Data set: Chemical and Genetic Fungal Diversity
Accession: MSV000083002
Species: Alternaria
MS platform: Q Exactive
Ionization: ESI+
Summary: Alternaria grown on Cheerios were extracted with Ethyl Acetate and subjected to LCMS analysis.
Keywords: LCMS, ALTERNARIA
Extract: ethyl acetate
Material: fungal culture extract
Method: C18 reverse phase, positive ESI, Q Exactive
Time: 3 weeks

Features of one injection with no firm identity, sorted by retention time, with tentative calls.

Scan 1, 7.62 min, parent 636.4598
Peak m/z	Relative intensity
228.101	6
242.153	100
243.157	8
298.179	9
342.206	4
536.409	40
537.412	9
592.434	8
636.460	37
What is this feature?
Tentative formulas, best first: C33H67NO8P+ (score 0.44, explains 93%). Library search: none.

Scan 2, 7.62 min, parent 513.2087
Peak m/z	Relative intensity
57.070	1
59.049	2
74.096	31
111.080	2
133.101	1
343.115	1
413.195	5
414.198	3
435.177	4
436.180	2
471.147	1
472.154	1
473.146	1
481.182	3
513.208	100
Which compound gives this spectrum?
Ion formula probably C26H34NaO9+. This ion alone may not settle the call.

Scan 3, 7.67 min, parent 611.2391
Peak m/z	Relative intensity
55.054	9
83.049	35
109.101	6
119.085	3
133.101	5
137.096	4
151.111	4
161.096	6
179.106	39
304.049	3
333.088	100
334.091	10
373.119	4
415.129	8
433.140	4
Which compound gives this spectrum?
Low-mass fragments fit 109.101 C8H13+, 83.049 C5H7O+, 55.054 C4H7+. Tentative formulas, best first: C23H39N4O15+ (score 0.24, explains 100%); C35H35N2O8+ (score 0.11, explains 100%). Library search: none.
